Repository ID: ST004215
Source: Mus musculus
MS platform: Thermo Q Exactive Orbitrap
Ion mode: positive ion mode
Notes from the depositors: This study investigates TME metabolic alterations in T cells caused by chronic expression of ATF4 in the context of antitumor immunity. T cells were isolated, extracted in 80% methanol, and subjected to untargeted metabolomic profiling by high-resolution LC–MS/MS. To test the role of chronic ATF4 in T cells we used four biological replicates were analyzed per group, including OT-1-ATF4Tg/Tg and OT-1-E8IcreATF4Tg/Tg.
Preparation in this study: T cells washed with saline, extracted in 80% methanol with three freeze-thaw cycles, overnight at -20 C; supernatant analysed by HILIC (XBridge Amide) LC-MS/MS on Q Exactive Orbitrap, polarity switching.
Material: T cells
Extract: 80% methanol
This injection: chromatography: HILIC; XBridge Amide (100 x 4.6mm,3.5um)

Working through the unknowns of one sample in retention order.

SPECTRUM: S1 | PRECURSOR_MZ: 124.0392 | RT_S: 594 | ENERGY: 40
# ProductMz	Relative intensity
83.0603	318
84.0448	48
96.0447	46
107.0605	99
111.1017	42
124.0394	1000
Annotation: Tentative composition C6H6NO2+. The spectrum may be mixed.

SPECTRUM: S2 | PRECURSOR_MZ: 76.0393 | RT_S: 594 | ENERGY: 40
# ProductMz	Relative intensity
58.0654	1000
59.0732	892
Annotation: Composition C2H6NO2+; not identified further. Some main peaks are unassigned, so the spectrum may be mixed. The spectrum may be mixed.

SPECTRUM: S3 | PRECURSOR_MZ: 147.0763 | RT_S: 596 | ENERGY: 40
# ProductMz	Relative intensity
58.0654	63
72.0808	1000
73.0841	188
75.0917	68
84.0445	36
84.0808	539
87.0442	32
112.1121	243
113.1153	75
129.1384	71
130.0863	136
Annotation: Composition C5H11N2O3+; not identified further. The spectrum may be mixed.

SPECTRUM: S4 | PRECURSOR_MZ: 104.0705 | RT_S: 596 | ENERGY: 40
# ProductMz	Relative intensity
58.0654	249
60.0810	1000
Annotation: Likely formula C4H9NO2 ([M+H]+, ion C4H10NO2+). The spectrum may be mixed.
Fragment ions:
  58.0654: C3H8N+ (CH2O2 lost)
  60.0810: C3H10N+ (CO2 lost)
Possible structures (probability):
  2-aminobutyric acid, CCC(N)C(=O)O as [M+H]+: 0.13
  N-Ethylglycine, CCNCC(=O)O as [M+H]+: 0.07
  carboxy(trimethyl)azanium, C[N+](C)(C)C(=O)O as [M]+: 0.05
  Dimethylglycine, CN(C)CC(=O)O as [M+H]+: 0.04
  N-Methyl-alanine, CNC(C)C(=O)O as [M+H]+: 0.03
  something else: 0.68

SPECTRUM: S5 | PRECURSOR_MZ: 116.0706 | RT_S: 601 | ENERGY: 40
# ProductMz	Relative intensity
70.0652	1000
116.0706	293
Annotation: Composition C5H10NO2+; not identified further. Class: Carboxylic acids and derivatives. This scan alone may not settle the call.
Fragment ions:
  70.0652: C4H8N+ (CH2O2 lost)
  116.0706: precursor
Possible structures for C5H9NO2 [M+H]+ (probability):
  Proline, O=C(O)C1CCCN1: 0.32
  something else: 0.68

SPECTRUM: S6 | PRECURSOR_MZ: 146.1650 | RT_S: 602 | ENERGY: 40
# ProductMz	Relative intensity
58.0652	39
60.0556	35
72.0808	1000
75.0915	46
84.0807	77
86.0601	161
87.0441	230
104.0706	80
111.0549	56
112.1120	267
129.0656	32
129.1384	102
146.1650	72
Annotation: [M+H]+ of C7H19N3; probably spermidine, NCCCCNCCCN or a near isomer.
Fragment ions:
  72.0808: C4H10N+ (C3H10N2 lost)
  75.0915: C3H11N2+ (C4H9N lost)
  129.1384: C7H17N2+ (NH3 lost)
  146.1650: precursor
Possible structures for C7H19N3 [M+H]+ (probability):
  spermidine, NCCCCNCCCN: 0.43
  something else: 0.57

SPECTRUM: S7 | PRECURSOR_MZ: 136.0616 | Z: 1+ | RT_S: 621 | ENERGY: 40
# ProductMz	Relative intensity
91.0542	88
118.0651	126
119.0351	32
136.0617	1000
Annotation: Composition C5H6N5+; not identified further.

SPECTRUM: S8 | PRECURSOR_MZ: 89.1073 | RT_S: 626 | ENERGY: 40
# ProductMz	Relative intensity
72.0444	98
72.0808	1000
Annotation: Tentatively Putrescine, NCCCCN or a related isomer (C4H12N2, [M+H]+). Class: Organonitrogen compounds.
Fragment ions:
  72.0808: C4H10N+ (NH3 lost)
Possible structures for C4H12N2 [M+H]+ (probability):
  Putrescine, NCCCCN: 0.46
  something else: 0.54

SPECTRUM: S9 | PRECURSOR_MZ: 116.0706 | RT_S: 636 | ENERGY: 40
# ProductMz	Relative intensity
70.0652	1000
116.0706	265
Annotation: [M+H]+ of C5H9NO2, probably Proline, O=C(O)C1CCCN1. Class: Carboxylic acids and derivatives. This scan alone may not settle the call.
Fragment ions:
  70.0652: C4H8N+ pyrrolinium (proline/pyrrolidine immonium)
  116.0706: precursor
Possible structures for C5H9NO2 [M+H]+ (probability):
  Proline, O=C(O)C1CCCN1: 0.86
  something else: 0.14

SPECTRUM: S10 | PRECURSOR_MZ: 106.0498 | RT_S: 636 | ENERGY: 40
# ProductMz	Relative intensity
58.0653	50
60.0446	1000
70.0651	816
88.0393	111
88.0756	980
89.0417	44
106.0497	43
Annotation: [M+H]+ of C3H7NO3, probably SERINE, NC(CO)C(=O)O. The spectrum may be mixed.

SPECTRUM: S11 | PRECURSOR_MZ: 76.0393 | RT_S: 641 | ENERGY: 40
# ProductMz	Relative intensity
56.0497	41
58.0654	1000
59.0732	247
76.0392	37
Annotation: Tentative composition C2H6NO2+. Some main peaks are unassigned, so the spectrum may be mixed.

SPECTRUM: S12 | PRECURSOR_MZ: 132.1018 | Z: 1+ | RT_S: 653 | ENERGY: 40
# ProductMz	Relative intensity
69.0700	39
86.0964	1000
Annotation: Likely formula C6H13NO2 ([M+H]+, ion C6H14NO2+).
Fragment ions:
  86.0964: C5H12N+ (CH2O2 lost)
Possible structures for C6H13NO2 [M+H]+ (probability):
  Leucine, CC(C)CC(N)C(=O)O: 0.36
  Isoleucine, CCC(C)C(N)C(=O)O: 0.09
  something else: 0.55

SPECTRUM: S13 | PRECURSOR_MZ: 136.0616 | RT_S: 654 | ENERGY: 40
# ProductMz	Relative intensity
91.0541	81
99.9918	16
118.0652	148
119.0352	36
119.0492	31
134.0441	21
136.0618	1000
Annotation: Composition C5H6N5+; not identified further.

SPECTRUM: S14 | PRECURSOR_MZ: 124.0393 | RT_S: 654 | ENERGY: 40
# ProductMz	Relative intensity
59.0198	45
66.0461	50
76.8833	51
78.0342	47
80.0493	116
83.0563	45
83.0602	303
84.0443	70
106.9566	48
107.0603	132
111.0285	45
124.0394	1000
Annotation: Tentative composition C6H6NO2+. This scan alone may not settle the call. The spectrum may be mixed.

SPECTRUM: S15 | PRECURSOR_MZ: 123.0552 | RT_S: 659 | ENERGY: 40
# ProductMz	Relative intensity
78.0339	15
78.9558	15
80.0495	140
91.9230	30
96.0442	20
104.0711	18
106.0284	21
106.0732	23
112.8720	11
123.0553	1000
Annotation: [M+H]+ of C6H6N2O; probably Nicotinamide, NC(=O)c1cccnc1 or a near isomer.
Fragment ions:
  78.0339: C5H4N+ (CH3NO lost)
  80.0495: C5H6N+ (HNCO lost)
  96.0442: C5H6NO+ (HCN lost)
  106.0284: C6H4NO+ (NH3 lost)
  123.0553: precursor
Possible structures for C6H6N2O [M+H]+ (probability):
  Nicotinamide, NC(=O)c1cccnc1: 0.43
  something else: 0.57

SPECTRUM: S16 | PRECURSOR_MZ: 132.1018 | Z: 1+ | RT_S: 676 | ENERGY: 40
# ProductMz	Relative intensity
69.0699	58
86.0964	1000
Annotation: Likely formula C6H13NO2 ([M+H]+, ion C6H14NO2+).
Fragment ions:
  69.0699: C5H9+ (CH5NO2 lost)
  86.0964: C5H12N+ (CH2O2 lost)
Possible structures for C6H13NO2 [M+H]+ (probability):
  Leucine, CC(C)CC(N)C(=O)O: 0.30
  Norleucine, CCCCC(N)C(=O)O: 0.07
  something else: 0.63

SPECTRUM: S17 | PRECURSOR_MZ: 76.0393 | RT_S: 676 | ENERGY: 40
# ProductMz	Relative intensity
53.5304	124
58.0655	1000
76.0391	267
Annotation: Composition C2H6NO2+; not identified further. This scan alone may not settle the call. Some main peaks are unassigned, so the spectrum may be mixed.

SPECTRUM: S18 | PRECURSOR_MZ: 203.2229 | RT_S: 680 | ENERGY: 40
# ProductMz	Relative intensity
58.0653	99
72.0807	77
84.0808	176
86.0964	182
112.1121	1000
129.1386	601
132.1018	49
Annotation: Composition C10H27N4+; not identified further. Some main peaks are unassigned, so the spectrum may be mixed.

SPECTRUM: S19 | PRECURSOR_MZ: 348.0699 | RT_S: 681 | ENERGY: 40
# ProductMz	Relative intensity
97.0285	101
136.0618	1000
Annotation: Tentatively adenosine 5'-monophosphate, Nc1ncnc2c1ncn2C1OC(COP(=O)(O)O)C(O)C1O or a related isomer (C10H14N5O7P, [M+H]+).
Fragment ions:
  97.0285: C5H5O2+
  136.0618: C5H6N5+
Possible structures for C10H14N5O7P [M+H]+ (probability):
  adenosine 5'-monophosphate, Nc1ncnc2c1ncn2C1OC(COP(=O)(O)O)C(O)C1O: 0.48
  2'-Adenylic acid, Nc1ncnc2c1ncn2C1OC(CO)C(O)C1OP(=O)(O)O: 0.14
  3'-AMP, Nc1ncnc2c1ncn2C1OC(CO)C(OP(=O)(O)O)C1O: 0.05
  N=c1ncn(C2OC(COP(=O)(O)O)C(O)C2O)c2nc[nH]c12: 0.04
  9-(5-O-phosphono-ribofuranosyl)-9H-purin-2-amine, Nc1ncc2ncn(C3OC(COP(=O)(O)O)C(O)C3O)c2n1: 0.03
  something else: 0.26
